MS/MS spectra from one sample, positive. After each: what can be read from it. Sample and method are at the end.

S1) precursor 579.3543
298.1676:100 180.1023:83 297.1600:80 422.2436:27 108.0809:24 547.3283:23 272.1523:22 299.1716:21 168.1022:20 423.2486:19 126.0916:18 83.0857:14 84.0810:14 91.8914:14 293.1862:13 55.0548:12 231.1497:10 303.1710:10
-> Tentative composition C33H47N4O5+. Estimated probability 0.63. Elutes at 217 s.
Assigned peaks: 55.0548 C4H7+; 83.0857 C6H11+; 84.0810 C5H10N+; 108.0809 C7H10N+; 126.0916 C7H12NO+; 168.1022 C9H14NO2+; 180.1023 C10H14NO2+; 231.1497 C14H19N2O+; 272.1523 C16H20N2O2+•; 293.1862 C16H25N2O3+; 297.1600 C18H21N2O2+; 298.1676 C18H22N2O2+•; 303.1710 C17H23N2O3+; 422.2436 C25H32N3O3+; 547.3283 C32H43N4O4+ loss of CH4O

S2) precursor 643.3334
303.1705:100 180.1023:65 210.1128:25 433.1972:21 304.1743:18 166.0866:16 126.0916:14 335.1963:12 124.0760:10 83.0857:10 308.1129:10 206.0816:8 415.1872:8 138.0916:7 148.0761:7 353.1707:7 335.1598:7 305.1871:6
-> Likely formula C33H46N4O9 ([M+H]+, ion C33H47N4O9+). This scan alone may not settle the call. Estimated probability 0.76. Elutes at 217 s.
Assigned peaks: 83.0857 C6H11+; 124.0760 C7H10NO+; 126.0916 C7H12NO+; 138.0916 C8H12NO+; 148.0761 C9H10NO+; 166.0866 C9H12NO2+; 180.1023 C10H14NO2+; 206.0816 C11H12NO3+; 210.1128 C11H16NO3+; 303.1705 C17H23N2O3+; 305.1871 C17H25N2O3+; 308.1129 C15H18NO6+; 335.1598 C17H23N2O5+; 335.1963 C18H27N2O4+; 353.1707 C17H25N2O6+; 415.1872 C22H27N2O6+; 433.1972 C22H29N2O7+

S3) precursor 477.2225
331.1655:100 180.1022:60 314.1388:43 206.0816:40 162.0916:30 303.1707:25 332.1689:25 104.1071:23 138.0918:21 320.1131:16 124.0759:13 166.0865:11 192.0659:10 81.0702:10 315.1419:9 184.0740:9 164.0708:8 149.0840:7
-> Losses from the precursor: C6H10O4 to 331.1655. Small ions: 138.0918 C8H12NO+, 124.0759 C7H10NO+, 104.1071 C5H14NO+, 81.0702 C6H9+. Commonly read as 104.1071 (choline), though other structures fit. Elutes at 218 s.

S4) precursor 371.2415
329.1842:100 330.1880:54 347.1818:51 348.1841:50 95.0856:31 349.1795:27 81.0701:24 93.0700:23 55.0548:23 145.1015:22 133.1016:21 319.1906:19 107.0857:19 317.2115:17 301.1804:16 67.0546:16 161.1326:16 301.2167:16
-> Small ions: 161.1326 C12H17+, 145.1015 C11H13+, 133.1016 C10H13+, 107.0857 C8H11+, 95.0856 C7H11+, 93.0700 C7H9+, 81.0701 C6H9+, 67.0546 C5H7+, 55.0548 C4H7+. Elutes at 218 s.

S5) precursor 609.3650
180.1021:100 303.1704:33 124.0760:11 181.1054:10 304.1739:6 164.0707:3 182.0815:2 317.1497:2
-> Ranked ion formulas (unconfirmed): C34H49N4O6+ (100% of fragment height). Small ions: 124.0760 C7H10NO+. Elutes at 219 s.

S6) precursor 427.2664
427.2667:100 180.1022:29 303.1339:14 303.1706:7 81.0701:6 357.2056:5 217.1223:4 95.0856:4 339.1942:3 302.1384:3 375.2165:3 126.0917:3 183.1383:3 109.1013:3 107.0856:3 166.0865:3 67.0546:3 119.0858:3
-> Composition C21H40NaO7+; not identified further. This ion alone may not settle the call. Elutes at 224 s.

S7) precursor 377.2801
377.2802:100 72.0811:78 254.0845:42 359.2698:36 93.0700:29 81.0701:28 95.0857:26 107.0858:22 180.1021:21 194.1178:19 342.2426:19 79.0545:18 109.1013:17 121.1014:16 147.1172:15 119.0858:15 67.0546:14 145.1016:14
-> Tentative composition C22H37N2O3+. Estimated probability 0.86. Elutes at 225 s.
Assigned peaks: 67.0546 C5H7+; 72.0811 C4H10N+; 79.0545 C6H7+; 81.0701 C6H9+; 93.0700 C7H9+; 95.0857 C7H11+; 107.0858 C8H11+; 109.1013 C8H13+; 119.0858 C9H11+; 121.1014 C9H13+; 145.1016 C11H13+; 147.1172 C11H15+; 180.1021 C10H14NO2+; 194.1178 C11H16NO2+; 342.2426 C22H32NO2+ loss of H2O + NH3; 359.2698 C22H35N2O2+ loss of H2O; 377.2802 precursor
Structure candidates for C22H36N2O3 [M+H]+, most likely first: CC(=NO)C1CCC2C3CCC4CC(=NO)CCC4(C)C3C(C)(O)CC12C, p=0.10; none of these, p=0.90

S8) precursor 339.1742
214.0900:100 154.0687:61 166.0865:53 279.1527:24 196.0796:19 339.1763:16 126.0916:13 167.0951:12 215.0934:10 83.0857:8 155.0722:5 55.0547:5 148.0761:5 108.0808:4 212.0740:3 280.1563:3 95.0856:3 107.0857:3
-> Tentative composition C17H27N2O3S+. Estimated probability 0.56. Elutes at 227 s.
Assigned peaks: 55.0547 C4H7+; 83.0857 C6H11+; 108.0808 C7H10N+; 126.0916 C7H12NO+; 148.0761 C9H10NO+; 154.0687 C8H12NS+; 166.0865 C9H12NO2+; 167.0951 C9H13NO2+•; 196.0796 C10H14NOS+; 214.0900 C10H16NO2S+; 279.1527 C15H23N2OS+ loss of C2H4O2; 339.1763 precursor

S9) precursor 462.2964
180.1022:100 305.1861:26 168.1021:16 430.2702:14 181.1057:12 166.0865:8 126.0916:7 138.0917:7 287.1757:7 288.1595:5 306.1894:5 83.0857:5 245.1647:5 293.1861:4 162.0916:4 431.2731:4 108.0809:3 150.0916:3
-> Ranked ion formulas (unconfirmed): C25H40N3O5+ (93% of fragment height). If right, neutral C25H39N3O5, [M+H]+. If C25H40N3O5+: peaks explained: 430.2702 C24H36N3O4+, 305.1861 C17H25N2O3+, 293.1861 C16H25N2O3+, 288.1595 C17H22NO3+, 287.1757 C17H23N2O2+, 245.1647 C15H21N2O+, 180.1022 C10H14NO2+, 168.1021 C9H14NO2+, 166.0865 C9H12NO2+, 162.0916 C10H12NO+, 138.0917 C8H12NO+, 126.0916 C7H12NO+, 83.0857 C6H11+. Losses from the precursor: CH4O to 430.2702. Elutes at 227 s.

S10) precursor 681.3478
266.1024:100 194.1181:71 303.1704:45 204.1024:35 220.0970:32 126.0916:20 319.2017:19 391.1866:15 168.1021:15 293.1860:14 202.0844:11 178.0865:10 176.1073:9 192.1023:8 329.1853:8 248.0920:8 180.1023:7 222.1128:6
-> Small ions: 126.0916 C7H12NO+. Elutes at 228 s.

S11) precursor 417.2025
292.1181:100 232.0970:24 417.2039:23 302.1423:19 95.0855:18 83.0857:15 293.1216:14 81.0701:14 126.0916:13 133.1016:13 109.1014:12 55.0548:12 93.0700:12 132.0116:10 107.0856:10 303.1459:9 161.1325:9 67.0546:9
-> Ranked ion formulas (unconfirmed): C22H29N2O6+ (87% of fragment height). If right, neutral C22H28N2O6, [M+H]+. If C22H29N2O6+: peaks explained: 292.1181 C15H18NO5+, 232.0970 C13H14NO3+, 161.1325 C12H17+, 133.1016 C10H13+, 126.0916 C7H12NO+, 109.1014 C8H13+, 107.0856 C8H11+, 95.0855 C7H11+, 93.0700 C7H9+, 83.0857 C6H11+, 81.0701 C6H9+, 67.0546 C5H7+, 55.0548 C4H7+. Elutes at 231 s.

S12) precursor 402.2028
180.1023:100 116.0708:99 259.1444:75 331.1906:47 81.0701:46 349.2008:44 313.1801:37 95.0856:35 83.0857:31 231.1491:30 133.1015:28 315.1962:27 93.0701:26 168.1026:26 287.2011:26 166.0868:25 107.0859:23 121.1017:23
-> Ranked ion formulas (unconfirmed): C21H28N3O5+ (96% of fragment height). If right, neutral C21H27N3O5, [M+H]+. If C21H28N3O5+: fragments: 331.1906 C20H27O4+, 315.1962 C20H27O3+, 313.1801 C20H25O3+, 287.2011 C19H27O2+, 259.1444 C15H19N2O2+, 231.1491 C14H19N2O+, 180.1023 C10H14NO2+, 168.1026 C9H14NO2+, 166.0868 C9H12NO2+, 133.1015 C10H13+, 121.1017 C9H13+, 116.0708 C5H10NO2+, 107.0859 C8H11+, 95.0856 C7H11+, 93.0701 C7H9+, 83.0857 C6H11+, 81.0701 C6H9+. Elutes at 232 s.

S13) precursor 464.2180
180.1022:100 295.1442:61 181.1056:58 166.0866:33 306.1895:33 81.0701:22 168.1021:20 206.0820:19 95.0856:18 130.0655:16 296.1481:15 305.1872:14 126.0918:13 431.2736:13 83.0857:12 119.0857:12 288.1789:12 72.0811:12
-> Small ions: 166.0866 C9H12NO2+, 130.0655 C9H8N+, 126.0918 C7H12NO+, 119.0857 C9H11+, 95.0856 C7H11+, 83.0857 C6H11+, 81.0701 C6H9+, 72.0811 C4H10N+. Commonly read as 130.0655 (indole methylene), though other structures fit. Elutes at 233 s.

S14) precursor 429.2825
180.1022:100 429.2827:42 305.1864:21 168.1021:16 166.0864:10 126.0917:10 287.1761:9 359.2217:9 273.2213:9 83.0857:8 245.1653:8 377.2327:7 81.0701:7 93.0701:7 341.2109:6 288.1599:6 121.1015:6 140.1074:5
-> Tentative composition C21H42NaO7+. This ion alone may not settle the call. Some main peaks are unassigned, so the spectrum may be mixed. Elutes at 233 s.

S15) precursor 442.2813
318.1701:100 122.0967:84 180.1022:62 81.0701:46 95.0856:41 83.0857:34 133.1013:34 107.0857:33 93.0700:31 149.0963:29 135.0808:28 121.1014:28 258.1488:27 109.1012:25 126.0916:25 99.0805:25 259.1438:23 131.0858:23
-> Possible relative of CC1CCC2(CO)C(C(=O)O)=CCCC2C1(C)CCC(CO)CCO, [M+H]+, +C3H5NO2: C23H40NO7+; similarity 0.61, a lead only. Small ions: 149.0963 C10H13O+, 135.0808 C9H11O+, 133.1013 C10H13+, 131.0858 C10H11+, 126.0916 C7H12NO+, 122.0967 C8H12N+, 121.1014 C9H13+, 109.1012 C8H13+, 107.0857 C8H11+, 99.0805 C6H11O+, 95.0856 C7H11+, 93.0700 C7H9+, 83.0857 C6H11+, 81.0701 C6H9+. Elutes at 234 s.

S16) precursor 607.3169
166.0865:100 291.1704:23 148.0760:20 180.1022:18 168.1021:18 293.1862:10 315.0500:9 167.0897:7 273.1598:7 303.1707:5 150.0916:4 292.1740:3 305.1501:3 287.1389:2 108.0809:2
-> Ranked ion formulas (unconfirmed): C30H47N4O7S+ (100% of fragment height). Elutes at 234 s.

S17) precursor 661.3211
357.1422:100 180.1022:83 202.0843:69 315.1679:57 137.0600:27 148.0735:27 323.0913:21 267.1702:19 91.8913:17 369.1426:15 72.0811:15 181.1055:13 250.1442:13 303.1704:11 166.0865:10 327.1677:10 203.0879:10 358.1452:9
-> Likely formula C34H46N4O8 ([M+Na]+, ion C34H46N4NaO8+). Class: Tetrapyrroles and derivatives. Estimated probability 0.74. Elutes at 235 s.
Assigned peaks: 72.0811 C4H10N+; 137.0600 C8H9O2+; 148.0735 C7H11NNaO+; 166.0865 C9H12NO2+; 180.1022 C10H14NO2+; 202.0843 C10H13NNaO2+; 250.1442 C14H20NO3+; 267.1702 C14H23N2O3+; 303.1704 C17H23N2O3+; 369.1426 C18H22N2NaO5+

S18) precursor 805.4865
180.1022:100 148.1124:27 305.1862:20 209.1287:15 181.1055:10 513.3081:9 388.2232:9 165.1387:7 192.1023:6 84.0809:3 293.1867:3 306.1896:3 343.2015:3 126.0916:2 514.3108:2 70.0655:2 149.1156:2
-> Small ions: 165.1387 C10H17N2+, 148.1124 C10H14N+. Elutes at 238 s.

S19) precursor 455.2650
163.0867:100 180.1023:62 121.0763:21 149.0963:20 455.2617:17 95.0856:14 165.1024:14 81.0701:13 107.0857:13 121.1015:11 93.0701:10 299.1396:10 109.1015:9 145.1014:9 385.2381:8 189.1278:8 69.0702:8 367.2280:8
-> Ranked ion formulas (unconfirmed): C25H35N4O4+ (100% of fragment height). Small ions: 165.1024 C9H13N2O+, 149.0963 C10H13O+, 145.1014 C11H13+, 121.1015 C9H13+, 121.0763 C7H9N2+, 109.1015 C8H13+, 107.0857 C8H11+, 95.0856 C7H11+, 93.0701 C7H9+, 81.0701 C6H9+, 69.0702 C5H9+. Elutes at 238 s.

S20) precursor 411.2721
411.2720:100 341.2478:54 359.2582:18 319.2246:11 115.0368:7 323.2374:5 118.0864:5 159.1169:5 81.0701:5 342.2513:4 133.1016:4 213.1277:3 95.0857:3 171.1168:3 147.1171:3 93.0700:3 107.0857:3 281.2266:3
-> Small ions: 171.1168 C13H15+, 159.1169 C12H15+, 147.1171 C11H15+, 133.1016 C10H13+, 118.0864 C5H12NO2+, 107.0857 C8H11+, 95.0857 C7H11+, 93.0700 C7H9+, 81.0701 C6H9+. Elutes at 239 s.

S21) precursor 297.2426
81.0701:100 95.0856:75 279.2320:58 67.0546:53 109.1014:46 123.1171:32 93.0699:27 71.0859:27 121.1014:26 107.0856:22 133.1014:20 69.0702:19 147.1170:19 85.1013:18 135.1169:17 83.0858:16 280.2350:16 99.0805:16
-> A weak lead: FA 18:1;O2, C18H34O4, [M+H-H2O]+. Estimated probability 0.54. Elutes at 240 s.
Assigned peaks: 67.0546 C5H7+; 69.0702 C5H9+; 71.0859 C5H11+; 81.0701 C6H9+; 83.0858 C6H11+; 85.1013 C6H13+; 93.0699 C7H9+; 95.0856 C7H11+; 99.0805 C6H11O+; 107.0856 C8H11+; 109.1014 C8H13+; 121.1014 C9H13+; 123.1171 C9H15+; 133.1014 C10H13+; 135.1169 C10H15+; 147.1170 C11H15+; 279.2320 C18H31O2+ loss of H2O

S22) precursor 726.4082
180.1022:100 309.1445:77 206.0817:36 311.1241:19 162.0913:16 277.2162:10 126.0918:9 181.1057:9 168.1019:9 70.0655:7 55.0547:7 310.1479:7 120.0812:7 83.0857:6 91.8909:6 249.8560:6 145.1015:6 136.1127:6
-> Small ions: 145.1015 C11H13+, 136.1127 C9H14N+, 126.0918 C7H12NO+, 120.0812 C8H10N+, 83.0857 C6H11+, 70.0655 C4H8N+, 55.0547 C4H7+. Elutes at 244 s.

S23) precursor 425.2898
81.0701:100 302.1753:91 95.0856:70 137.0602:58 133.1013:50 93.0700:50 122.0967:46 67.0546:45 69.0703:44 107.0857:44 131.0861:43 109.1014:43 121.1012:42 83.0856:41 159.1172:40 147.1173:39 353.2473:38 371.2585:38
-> Likely formula C24H40O6 ([M+H]+, ion C24H41O6+). Estimated probability 0.84. Elutes at 245 s.
Assigned peaks: 67.0546 C5H7+; 69.0703 C5H9+; 81.0701 C6H9+; 83.0856 C6H11+; 93.0700 C7H9+; 95.0856 C7H11+; 107.0857 C8H11+; 109.1014 C8H13+; 121.1012 C9H13+; 131.0861 C10H11+; 133.1013 C10H13+; 137.0602 C8H9O2+; 147.1173 C11H15+; 159.1172 C12H15+; 353.2473 C24H33O2+ loss of H8O4; 371.2585 C24H35O3+ loss of 3 H2O

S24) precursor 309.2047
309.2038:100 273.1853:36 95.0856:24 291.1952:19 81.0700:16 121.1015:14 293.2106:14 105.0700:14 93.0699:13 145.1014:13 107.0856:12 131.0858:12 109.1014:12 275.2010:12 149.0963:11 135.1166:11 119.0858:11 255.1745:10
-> Losses from the precursor: H2O to 291.1952. Small ions: 149.0963 C10H13O+, 145.1014 C11H13+, 135.1166 C10H15+, 131.0858 C10H11+, 121.1015 C9H13+, 119.0858 C9H11+, 109.1014 C8H13+, 107.0856 C8H11+, 105.0700 C8H9+, 95.0856 C7H11+, 93.0699 C7H9+, 81.0700 C6H9+. Elutes at 247 s.

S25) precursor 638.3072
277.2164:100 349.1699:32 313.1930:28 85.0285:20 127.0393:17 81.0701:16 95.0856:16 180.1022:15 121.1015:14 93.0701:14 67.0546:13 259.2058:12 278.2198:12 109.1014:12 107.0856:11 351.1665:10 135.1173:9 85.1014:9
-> Ranked ion formulas (unconfirmed): C34H44N3O9+ (94% of fragment height). Small ions: 135.1173 C10H15+, 127.0393 C6H7O3+, 121.1015 C9H13+, 109.1014 C8H13+, 107.0856 C8H11+, 95.0856 C7H11+, 93.0701 C7H9+, 85.1014 C6H13+, 85.0285 C4H5O2+, 81.0701 C6H9+, 67.0546 C5H7+. Elutes at 250 s.

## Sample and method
Sample origin: Homo sapiens
Instrument: Q Exactive
Study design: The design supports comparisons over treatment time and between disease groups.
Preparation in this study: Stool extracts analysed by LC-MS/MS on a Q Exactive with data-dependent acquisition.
Time: week 14
Clinical group: ulcerative colitis
Material: feces
Project: Untargeted Metabolomics Samples UCSD
